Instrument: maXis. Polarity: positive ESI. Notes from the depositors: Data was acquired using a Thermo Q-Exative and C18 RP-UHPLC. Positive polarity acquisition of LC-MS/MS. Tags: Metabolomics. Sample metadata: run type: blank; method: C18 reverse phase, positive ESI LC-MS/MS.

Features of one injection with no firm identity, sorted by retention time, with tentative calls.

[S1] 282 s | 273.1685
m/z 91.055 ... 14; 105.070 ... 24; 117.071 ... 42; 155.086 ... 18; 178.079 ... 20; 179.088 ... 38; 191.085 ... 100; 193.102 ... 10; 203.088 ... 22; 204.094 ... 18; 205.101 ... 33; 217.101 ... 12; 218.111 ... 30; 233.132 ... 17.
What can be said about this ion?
Small ions: 155.086 C12H11+, 105.070 C8H9+, 91.055 C7H7+.

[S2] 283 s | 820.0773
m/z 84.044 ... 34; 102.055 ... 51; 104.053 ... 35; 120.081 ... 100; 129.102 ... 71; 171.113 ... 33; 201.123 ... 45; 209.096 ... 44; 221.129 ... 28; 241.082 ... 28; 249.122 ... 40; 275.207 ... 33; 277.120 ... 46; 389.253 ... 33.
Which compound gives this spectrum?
Small ions: 120.081 C8H10N+, 102.055 C4H8NO2+, 84.044 C4H6NO+.

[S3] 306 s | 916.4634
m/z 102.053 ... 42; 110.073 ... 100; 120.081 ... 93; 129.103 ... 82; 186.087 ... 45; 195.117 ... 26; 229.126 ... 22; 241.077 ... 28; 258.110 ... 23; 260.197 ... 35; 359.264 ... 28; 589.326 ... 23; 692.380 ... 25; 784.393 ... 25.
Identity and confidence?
Small ions: 129.103 C6H13N2O+, 120.081 C8H10N+.

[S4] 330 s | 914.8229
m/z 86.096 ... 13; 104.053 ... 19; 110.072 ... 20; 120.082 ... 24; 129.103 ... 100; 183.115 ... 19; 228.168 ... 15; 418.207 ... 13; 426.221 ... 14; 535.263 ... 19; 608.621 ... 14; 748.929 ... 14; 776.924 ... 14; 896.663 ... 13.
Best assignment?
Small ions: 129.103 C6H13N2O+.

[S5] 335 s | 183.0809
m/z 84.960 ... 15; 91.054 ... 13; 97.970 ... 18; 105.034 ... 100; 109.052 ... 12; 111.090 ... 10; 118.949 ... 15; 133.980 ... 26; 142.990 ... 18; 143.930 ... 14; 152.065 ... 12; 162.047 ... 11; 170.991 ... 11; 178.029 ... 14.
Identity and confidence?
Mass differences fit C6H6 to 105.034. Tentatively Benzophenone, O=C(c1ccccc1)c1ccccc1 (C13H10O, [M+H]+). Some main peaks are unassigned, so the spectrum may be mixed.

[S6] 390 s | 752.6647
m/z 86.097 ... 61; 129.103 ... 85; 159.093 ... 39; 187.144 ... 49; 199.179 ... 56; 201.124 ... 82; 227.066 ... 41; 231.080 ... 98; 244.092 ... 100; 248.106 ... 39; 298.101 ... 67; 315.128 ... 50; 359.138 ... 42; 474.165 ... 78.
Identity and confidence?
Small ions: 129.103 C6H13N2O+, 86.097 C5H12N+.

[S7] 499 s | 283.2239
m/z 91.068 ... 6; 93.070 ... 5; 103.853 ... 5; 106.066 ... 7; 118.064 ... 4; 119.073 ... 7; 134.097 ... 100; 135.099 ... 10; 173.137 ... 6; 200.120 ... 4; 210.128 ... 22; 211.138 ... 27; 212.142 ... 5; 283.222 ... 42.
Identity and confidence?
Unassigned.

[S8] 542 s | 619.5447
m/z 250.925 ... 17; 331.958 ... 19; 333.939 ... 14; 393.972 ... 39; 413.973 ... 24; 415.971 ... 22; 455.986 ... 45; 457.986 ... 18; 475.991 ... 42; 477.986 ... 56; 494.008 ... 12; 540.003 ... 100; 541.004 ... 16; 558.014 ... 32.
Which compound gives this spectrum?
Likely inorganic or metal-containing ion.

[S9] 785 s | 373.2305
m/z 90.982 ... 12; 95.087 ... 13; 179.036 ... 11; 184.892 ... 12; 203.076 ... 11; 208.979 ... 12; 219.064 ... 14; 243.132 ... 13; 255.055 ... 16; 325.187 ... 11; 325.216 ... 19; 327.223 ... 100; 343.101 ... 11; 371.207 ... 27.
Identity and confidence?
Not annotated.
